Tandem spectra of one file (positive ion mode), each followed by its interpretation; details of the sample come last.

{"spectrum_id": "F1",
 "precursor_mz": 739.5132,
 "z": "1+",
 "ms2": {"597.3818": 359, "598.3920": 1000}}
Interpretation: Ion formula probably C41H73NO8P+. The selected precursor is its M+1 isotope peak. (p = 0.62). It comes off at 49.8 min. Energy setting: 35.

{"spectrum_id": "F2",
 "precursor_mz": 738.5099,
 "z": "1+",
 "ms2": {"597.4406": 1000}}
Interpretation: Ion formula probably C41H73NO8P+. A better scan would help confirm this. (p = 0.70). It comes off at 49.8 min. Energy setting: 35.

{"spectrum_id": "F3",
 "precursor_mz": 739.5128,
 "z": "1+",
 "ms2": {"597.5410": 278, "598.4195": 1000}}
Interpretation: Ion formula probably C41H73NO8P+. The selected precursor is its M+1 isotope peak. (p = 0.66). It comes off at 49.8 min. Energy setting: 35.

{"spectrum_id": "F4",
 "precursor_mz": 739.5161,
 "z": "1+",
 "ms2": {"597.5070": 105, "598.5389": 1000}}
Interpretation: Ion formula probably C41H73NO8P+. The selected precursor is its M+1 isotope peak. It comes off at 49.9 min. Energy setting: 35.

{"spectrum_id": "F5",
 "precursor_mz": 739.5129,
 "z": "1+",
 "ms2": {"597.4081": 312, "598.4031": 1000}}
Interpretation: Ion formula probably C41H73NO8P+. The selected precursor is its M+1 isotope peak. (p = 0.69). It comes off at 49.9 min. Energy setting: 35.

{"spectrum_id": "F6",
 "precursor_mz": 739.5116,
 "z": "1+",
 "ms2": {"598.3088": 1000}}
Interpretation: Ion formula probably C41H73NO8P+. The selected precursor is its M+1 isotope peak. It comes off at 49.9 min. Energy setting: 35.

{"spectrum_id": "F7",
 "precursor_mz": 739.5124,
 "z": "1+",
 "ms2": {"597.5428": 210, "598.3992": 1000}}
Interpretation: Ion formula probably C41H73NO8P+. The selected precursor is its M+1 isotope peak. (p = 0.69). It comes off at 50.0 min. Energy setting: 35.

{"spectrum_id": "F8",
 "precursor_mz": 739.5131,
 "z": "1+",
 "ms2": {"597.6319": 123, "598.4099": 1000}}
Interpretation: Ion formula probably C41H73NO8P+. The selected precursor is its M+1 isotope peak. It comes off at 50.1 min. Energy setting: 35.

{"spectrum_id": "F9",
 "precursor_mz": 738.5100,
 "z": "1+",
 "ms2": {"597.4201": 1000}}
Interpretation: Ion formula probably C41H73NO8P+. A better scan would help confirm this. It comes off at 50.1 min. Energy setting: 35.

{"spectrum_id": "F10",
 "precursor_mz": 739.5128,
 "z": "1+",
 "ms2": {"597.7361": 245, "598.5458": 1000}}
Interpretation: Ion formula probably C41H73NO8P+. The selected precursor is its M+1 isotope peak. (p = 0.69). It comes off at 50.1 min. Energy setting: 35.

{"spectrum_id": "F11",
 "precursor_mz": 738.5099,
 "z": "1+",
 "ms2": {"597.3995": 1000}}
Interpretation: Ion formula probably C41H73NO8P+. A better scan would help confirm this. Much of the strong signal is not assigned to this ion. It comes off at 50.1 min. Energy setting: 35.

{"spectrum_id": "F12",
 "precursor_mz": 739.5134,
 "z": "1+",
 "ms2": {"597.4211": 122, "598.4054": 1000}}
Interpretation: Ion formula probably C41H73NO8P+. The selected precursor is its M+1 isotope peak. It comes off at 50.1 min. Energy setting: 35.

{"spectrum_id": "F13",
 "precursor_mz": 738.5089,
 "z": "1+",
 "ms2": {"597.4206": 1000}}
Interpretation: Ion formula probably C41H73NO8P+. A better scan would help confirm this. It comes off at 50.2 min. Energy setting: 35.

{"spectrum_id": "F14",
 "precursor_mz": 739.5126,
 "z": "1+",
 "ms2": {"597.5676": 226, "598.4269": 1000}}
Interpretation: Ion formula probably C41H73NO8P+. The selected precursor is its M+1 isotope peak. (p = 0.69). It comes off at 50.2 min. Energy setting: 35.

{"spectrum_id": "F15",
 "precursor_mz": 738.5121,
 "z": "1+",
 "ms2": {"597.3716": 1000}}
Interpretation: Ion formula probably C41H73NO8P+. A better scan would help confirm this. Much of the strong signal is not assigned to this ion. It comes off at 50.2 min. Energy setting: 35.

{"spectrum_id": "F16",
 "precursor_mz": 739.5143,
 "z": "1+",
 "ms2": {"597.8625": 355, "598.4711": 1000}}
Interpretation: Ion formula probably C41H73NO8P+. The selected precursor is its M+1 isotope peak. It comes off at 50.2 min. Energy setting: 35.

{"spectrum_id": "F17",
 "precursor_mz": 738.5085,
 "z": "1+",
 "ms2": {"597.4631": [1000, "C35H66O5P+"]}}
Interpretation: Ion formula probably C41H73NO8P+. A better scan would help confirm this. (p = 0.70). It comes off at 50.3 min. Energy setting: 35.

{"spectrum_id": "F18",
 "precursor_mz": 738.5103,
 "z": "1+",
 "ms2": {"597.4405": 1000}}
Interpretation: Ion formula probably C41H73NO8P+. A better scan would help confirm this. (p = 0.70). It comes off at 50.3 min. Energy setting: 35.

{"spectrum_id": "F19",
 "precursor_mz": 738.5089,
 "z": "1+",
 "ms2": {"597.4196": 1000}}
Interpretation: Ion formula probably C41H73NO8P+. A better scan would help confirm this. It comes off at 50.3 min. Energy setting: 35.

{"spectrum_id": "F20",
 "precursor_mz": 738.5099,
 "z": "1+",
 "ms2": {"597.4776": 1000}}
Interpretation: Ion formula probably C41H73NO8P+. A better scan would help confirm this. (p = 0.70). It comes off at 50.4 min. Energy setting: 35.

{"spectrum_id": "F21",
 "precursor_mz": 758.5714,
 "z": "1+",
 "ms2": {"478.4871": 395, "495.4921": [177, "C36H63+"], "496.4997": 753, "499.4664": 139, "502.3773": 1000, "503.5211": [396, "C35H67O+"], "505.1651": 218, "543.0535": 148, "575.5530": [172, "C35H76O3P+"], "616.9200": 234, "617.6360": 154, "667.6870": 213, "698.5867": 148, "734.8113": 372}}
Interpretation: Ion formula probably C42H81NO8P+. A better scan would help confirm this. (p = 0.75). It comes off at 51.3 min. Energy setting: 35.

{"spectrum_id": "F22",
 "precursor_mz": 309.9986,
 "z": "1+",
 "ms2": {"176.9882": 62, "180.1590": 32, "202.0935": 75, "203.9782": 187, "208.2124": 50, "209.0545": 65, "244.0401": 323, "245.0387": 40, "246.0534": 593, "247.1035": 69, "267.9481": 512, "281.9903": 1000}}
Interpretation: Reads as inorganic or metal-containing ion. A better scan would help confirm this. (p = 0.78). It comes off at 55.4 min. Energy setting: 35.

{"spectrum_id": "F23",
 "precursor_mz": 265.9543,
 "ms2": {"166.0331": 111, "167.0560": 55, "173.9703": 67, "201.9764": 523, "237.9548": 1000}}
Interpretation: Reads as inorganic or metal-containing ion. (p = 0.80). It comes off at 55.6 min. Energy setting: 35.

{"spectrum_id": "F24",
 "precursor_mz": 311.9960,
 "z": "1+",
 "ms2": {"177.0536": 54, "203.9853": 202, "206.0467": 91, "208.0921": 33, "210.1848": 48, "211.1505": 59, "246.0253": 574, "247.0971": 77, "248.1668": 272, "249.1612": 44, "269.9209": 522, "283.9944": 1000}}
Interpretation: Reads as inorganic or metal-containing ion. A better scan would help confirm this. (p = 0.78). It comes off at 55.6 min. Energy setting: 35.

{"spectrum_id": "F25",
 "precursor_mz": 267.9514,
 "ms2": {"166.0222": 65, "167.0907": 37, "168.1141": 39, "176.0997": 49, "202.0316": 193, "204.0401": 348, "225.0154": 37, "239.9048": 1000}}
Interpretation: Reads as inorganic or metal-containing ion. A better scan would help confirm this. (p = 0.78). It comes off at 55.8 min. Energy setting: 35.

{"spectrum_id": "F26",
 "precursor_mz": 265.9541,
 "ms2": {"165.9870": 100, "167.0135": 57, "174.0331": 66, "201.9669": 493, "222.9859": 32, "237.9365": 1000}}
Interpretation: Reads as inorganic or metal-containing ion. A better scan would help confirm this. (p = 0.78). It comes off at 56.2 min. Energy setting: 35.

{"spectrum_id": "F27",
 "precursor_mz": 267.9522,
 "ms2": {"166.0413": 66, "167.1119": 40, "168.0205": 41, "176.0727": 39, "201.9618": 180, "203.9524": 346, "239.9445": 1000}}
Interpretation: Reads as inorganic or metal-containing ion. A better scan would help confirm this. (p = 0.78). It comes off at 56.2 min. Energy setting: 35.

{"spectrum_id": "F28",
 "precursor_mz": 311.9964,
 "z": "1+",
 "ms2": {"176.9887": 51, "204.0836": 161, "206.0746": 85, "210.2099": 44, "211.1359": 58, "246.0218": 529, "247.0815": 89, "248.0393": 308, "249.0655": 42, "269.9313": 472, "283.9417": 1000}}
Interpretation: Reads as inorganic or metal-containing ion. A better scan would help confirm this. (p = 0.78). It comes off at 56.3 min. Energy setting: 35.

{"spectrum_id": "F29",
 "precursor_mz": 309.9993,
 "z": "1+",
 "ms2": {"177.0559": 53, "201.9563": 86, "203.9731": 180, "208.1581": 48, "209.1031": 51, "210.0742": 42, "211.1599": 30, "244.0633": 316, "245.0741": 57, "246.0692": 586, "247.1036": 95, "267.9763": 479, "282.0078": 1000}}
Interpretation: Reads as inorganic or metal-containing ion. A better scan would help confirm this. (p = 0.78). It comes off at 56.5 min. Energy setting: 35.

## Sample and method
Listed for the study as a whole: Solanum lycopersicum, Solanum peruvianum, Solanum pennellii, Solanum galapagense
Acquired on: LTQ-FT (Thermo Fisher Scientific)
Sample: organism: Solanum pimpinellifolium; tissue: fruit; cultivar: LA1589
Dataset: Comparison of fruit metabolites among tomato varieties 2
Repository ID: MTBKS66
